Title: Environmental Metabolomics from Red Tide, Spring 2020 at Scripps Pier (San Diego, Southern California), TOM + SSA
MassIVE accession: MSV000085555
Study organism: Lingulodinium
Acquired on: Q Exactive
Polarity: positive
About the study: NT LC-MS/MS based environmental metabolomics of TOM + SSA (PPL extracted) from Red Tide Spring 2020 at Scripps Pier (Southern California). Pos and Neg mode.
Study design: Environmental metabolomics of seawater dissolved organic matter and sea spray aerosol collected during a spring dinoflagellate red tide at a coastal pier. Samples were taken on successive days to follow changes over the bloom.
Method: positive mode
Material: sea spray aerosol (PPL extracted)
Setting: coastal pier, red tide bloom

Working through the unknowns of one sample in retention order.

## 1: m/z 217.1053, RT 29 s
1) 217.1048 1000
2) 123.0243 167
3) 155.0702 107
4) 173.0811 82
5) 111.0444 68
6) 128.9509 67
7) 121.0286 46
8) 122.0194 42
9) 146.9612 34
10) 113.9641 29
Not annotated.

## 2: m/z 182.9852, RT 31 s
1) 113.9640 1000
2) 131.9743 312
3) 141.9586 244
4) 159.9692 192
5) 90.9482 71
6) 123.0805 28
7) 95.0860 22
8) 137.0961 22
Likely inorganic or metal-containing ion.

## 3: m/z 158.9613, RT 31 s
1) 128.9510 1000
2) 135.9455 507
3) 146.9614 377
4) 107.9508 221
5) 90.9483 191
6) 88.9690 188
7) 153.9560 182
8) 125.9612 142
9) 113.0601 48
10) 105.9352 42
Likely inorganic or metal-containing ion.

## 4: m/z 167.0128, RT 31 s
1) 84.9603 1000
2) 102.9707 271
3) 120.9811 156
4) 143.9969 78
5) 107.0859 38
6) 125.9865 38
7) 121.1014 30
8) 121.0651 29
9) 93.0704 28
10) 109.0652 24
Likely inorganic or metal-containing ion.

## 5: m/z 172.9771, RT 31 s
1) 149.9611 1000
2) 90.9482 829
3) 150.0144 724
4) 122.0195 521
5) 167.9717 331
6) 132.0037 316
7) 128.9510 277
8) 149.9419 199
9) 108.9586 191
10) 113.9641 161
Likely inorganic or metal-containing ion.

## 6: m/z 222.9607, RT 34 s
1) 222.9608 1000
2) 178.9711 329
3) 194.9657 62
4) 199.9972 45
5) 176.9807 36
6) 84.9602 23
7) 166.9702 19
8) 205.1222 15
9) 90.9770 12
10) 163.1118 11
Likely inorganic or metal-containing ion.

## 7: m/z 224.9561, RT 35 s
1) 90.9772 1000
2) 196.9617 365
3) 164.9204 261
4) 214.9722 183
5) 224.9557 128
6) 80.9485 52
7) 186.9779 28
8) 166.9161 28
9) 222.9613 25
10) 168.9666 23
Likely inorganic or metal-containing ion. This scan alone may not settle the call.

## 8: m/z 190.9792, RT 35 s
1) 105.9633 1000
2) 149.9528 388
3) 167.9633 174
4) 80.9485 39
Likely inorganic or metal-containing ion.

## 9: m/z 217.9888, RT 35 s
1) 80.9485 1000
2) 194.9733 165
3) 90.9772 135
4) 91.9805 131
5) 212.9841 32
Likely inorganic or metal-containing ion.

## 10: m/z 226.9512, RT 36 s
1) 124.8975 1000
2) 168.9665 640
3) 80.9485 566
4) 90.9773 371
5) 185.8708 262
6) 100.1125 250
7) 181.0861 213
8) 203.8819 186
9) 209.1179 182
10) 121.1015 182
Reads as salt cluster ion (C3H3O6Na4+). This scan alone may not settle the call.

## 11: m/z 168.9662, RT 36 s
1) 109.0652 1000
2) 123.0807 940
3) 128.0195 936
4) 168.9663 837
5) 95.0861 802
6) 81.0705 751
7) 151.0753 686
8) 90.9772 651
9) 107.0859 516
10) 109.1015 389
No confident match or formula.

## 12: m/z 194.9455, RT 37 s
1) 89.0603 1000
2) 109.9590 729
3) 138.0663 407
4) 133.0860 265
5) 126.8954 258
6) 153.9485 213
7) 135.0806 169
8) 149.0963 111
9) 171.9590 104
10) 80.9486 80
Likely inorganic or metal-containing ion. This scan alone may not settle the call.

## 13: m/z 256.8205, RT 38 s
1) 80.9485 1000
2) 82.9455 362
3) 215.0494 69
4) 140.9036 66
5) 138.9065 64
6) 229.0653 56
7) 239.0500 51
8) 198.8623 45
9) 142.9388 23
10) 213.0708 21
Likely inorganic or metal-containing ion.

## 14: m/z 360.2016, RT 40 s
1) 102.0918 1000 "C5H12NO+"
2) 80.9485 872
3) 360.2019 734 "C17H30NO7+ (precursor)"
4) 82.9455 411
5) 123.1171 223 "C9H15+"
6) 260.1136 104 "C11H18NO6+"
7) 198.8620 92
8) 81.0705 70 "C6H9+"
9) 84.0815 52 "C5H10N+"
10) 128.1074 48 "C7H14NO+"
Best ion formula, uncertain: C17H30NO7+.

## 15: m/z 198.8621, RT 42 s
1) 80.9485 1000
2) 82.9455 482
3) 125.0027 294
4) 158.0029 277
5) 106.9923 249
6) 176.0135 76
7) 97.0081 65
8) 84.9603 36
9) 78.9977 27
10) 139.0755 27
Likely inorganic or metal-containing ion. This scan alone may not settle the call.

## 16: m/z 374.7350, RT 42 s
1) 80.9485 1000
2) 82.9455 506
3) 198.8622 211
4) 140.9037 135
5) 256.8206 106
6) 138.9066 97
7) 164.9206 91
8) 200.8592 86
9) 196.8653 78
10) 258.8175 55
Likely inorganic or metal-containing ion.

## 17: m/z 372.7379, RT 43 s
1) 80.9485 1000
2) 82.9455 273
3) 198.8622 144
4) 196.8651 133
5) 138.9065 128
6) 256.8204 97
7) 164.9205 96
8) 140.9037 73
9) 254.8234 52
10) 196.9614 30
Likely inorganic or metal-containing ion.

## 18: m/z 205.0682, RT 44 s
1) 205.0686 1000 "C6H14NaO6+ (precursor)"
2) 87.0446 252 "C4H7O2+"
3) 115.0393 193 "C5H7O3+ (CH7NaO3 lost)"
4) 97.0653 191 "C6H9O+"
5) 125.0600 117
6) 101.0601 104 "C5H9O2+"
7) 128.9509 64
8) 83.0498 64 "C5H7O+"
9) 143.0703 54
10) 82.9454 30
Tentatively Mannitol, OCC(O)C(O)C(O)C(O)CO or a related isomer (C6H14O6, [M+Na]+). This spectrum alone may not be enough to confirm it.
Candidates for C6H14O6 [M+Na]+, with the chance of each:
- Mannitol, OCC(O)C(O)C(O)C(O)CO: 0.56
- not listed: 0.44

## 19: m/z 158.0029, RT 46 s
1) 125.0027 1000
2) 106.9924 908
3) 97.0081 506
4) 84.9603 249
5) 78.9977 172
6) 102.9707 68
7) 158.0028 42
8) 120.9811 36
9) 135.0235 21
Reads as calcium adduct ion (CaC6H4N3+).

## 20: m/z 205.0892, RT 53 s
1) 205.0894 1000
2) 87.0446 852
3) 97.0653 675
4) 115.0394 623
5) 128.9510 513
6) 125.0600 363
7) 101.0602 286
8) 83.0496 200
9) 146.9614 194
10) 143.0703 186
Candidate ion formulas, none certain: C9H17O3S+ (score 0.91, explains 59%). Under C9H17O3S+: fragment formulas: 143.0703 C7H11O3+, 125.0600 C7H9O2+, 115.0394 C5H7O3+, 101.0602 C5H9O2+, 97.0653 C6H9O+, 87.0446 C4H7O2+, 83.0496 C5H7O+.

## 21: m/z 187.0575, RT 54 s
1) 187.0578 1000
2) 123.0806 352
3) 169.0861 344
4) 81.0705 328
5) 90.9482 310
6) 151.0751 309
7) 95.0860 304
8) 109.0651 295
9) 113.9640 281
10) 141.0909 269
Best ion formula, uncertain: C6H12NaO5+. Much of the strong signal is not assigned to this ion.

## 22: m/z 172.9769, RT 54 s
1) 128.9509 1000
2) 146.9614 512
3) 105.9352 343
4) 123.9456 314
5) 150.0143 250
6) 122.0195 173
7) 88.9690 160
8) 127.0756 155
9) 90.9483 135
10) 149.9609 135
Likely inorganic or metal-containing ion.

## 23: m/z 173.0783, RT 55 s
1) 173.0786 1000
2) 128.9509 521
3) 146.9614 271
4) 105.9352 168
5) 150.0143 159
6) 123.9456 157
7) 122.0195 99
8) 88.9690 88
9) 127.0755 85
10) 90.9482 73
Best ion formula, uncertain: C6H14NaO4+. This scan alone may not settle the call. Much of the strong signal is not assigned to this ion.

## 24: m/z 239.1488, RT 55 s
1) 89.0603 1000 "C4H9O2+"
2) 133.0861 416 "C6H13O3+"
3) 239.1497 73 "C10H23O6+ (precursor)"
4) 221.1185 65
5) 95.0864 62 "C7H11+"
6) 221.1544 60
7) 119.0862 54 "C9H11+"
8) 133.1022 54
9) 179.1076 53
10) 81.0708 52 "C6H9+"
Tentatively pentaethylene glycol, OCCOCCOCCOCCOCCO or a related isomer (C10H22O6, [M+H]+).
Candidates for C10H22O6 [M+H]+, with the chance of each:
- pentaethylene glycol, OCCOCCOCCOCCOCCO: 0.43
- not listed: 0.57

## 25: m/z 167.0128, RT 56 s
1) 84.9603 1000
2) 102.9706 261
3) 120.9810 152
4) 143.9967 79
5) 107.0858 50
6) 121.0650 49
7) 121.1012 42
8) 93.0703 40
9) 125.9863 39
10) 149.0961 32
Likely inorganic or metal-containing ion.

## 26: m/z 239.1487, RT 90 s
1) 89.0603 1000 "C4H9O2+"
2) 133.0860 445 "C6H13O3+"
3) 239.1452 122
4) 81.0705 57 "C6H9+"
5) 109.1014 52 "C8H13+"
6) 221.1178 52
7) 95.0861 52 "C7H11+"
8) 221.0814 51
9) 163.0757 50
10) 179.1070 49
Tentatively pentaethylene glycol, OCCOCCOCCOCCOCCO or a related isomer (C10H22O6, [M+H]+).
Candidates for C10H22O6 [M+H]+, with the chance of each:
- pentaethylene glycol, OCCOCCOCCOCCOCCO: 0.43
- not listed: 0.57

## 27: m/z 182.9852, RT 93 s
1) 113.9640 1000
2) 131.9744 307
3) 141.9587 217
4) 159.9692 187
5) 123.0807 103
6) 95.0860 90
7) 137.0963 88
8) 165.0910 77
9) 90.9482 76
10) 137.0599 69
Likely inorganic or metal-containing ion. This scan alone may not settle the call.

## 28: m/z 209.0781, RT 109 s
1) 209.0785 1000 "C9H14NaO4+ (precursor)"
2) 103.0395 252 "C4H7O3+"
3) 87.0447 210 "C4H7O2+"
4) 89.0602 133 "C4H9O2+"
5) 163.0967 132
6) 93.0705 128 "C7H9+"
7) 163.1118 125
8) 149.0963 121
9) 191.1069 120
10) 135.0810 112 "C9H11O+ (H3NaO3 lost)"
Best ion formula, uncertain: C9H14NaO4+. This spectrum alone may not be enough to confirm it.

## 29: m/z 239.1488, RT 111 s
1) 89.0603 1000 "C4H9O2+ (*CCOCCO)"
2) 133.0861 519 "C6H13O3+ (*CCOCCOCCO)"
3) 239.1467 95
4) 177.1128 46 "C8H17O4+ (*CCOCCOCCOCCO)"
5) 221.1177 43
6) 221.0819 37
7) 95.0863 36
8) 151.0970 35
9) 105.0703 31
10) 179.1070 30
Likely pentaethylene glycol, OCCOCCOCCOCCOCCO (C10H22O6, [M+H]+). Likely class: Organooxygen compounds.
Candidates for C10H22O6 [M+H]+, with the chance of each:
- pentaethylene glycol, OCCOCCOCCOCCOCCO: 0.86
- not listed: 0.14

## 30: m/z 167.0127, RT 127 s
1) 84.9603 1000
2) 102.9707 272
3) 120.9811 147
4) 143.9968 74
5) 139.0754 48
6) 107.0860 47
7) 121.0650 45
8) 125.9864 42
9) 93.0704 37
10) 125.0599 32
Likely inorganic or metal-containing ion.

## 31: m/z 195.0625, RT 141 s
1) 138.0663 1000
2) 195.0634 660 "C8H12NaO4+ (precursor)"
3) 89.0602 574 "C4H9O2+"
4) 149.0962 281
5) 135.0807 278
6) 177.0909 250
7) 93.0703 191 "C7H9+"
8) 107.0860 158
9) 133.0865 135
10) 95.0499 132 "C6H7O+"
Best ion formula, uncertain: C8H12NaO4+.
Candidates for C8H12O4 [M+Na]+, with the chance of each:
- 1,4-Cyclohexanedicarboxylic acid, O=C(O)C1CCC(C(=O)O)CC1: 0.08
- not listed: 0.92

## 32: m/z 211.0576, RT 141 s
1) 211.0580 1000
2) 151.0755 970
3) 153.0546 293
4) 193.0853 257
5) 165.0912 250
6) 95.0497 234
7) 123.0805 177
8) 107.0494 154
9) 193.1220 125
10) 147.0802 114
Low-mass fragments fit 95.0497 C6H7O+.

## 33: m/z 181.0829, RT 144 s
1) 181.0843 1000 "C8H14NaO3+ (precursor)"
2) 123.0419 843 "C5H8NaO2+ (C3H6O lost)"
3) 135.0806 327
4) 163.0755 204
5) 93.0705 196 "C7H9+ (CH5NaO3 lost)"
6) 107.0860 193 "C8H11+ (H3NaO3 lost)"
7) 121.0651 179 "C8H9O+ (H5NaO2 lost)"
8) 121.1015 160
9) 111.9688 148
10) 139.0753 120 "C8H11O2+ (H3NaO lost)"
Best ion formula, uncertain: C8H14NaO3+.
Candidates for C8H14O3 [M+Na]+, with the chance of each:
- 1-hydroxypropyl 2-methylbut-2-enoate, CC=C(C)C(=O)OC(O)CC: 0.31
- 1-hydroxypropyl 3-methylbut-2-enoate, CCC(O)OC(=O)C=C(C)C: 0.12
- not listed: 0.57

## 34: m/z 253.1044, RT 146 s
1) 253.1046 1000 "C11H18NaO5+ (precursor)"
2) 103.0394 298 "C4H7O3+"
3) 89.0603 195 "C4H9O2+"
4) 133.0861 167 "C6H13O3+"
5) 87.0446 120 "C4H7O2+"
6) 131.0704 86 "C6H11O3+"
7) 121.0861 74 "C5H13O3+"
8) 207.1224 54
9) 235.0951 42 "C11H16NaO4+ (H2O lost)"
10) 103.0758 32 "C5H11O2+"
Ion C11H18NaO5+, likely [M+Na]+ of C11H18O5; structure open. This scan alone may not settle the call.
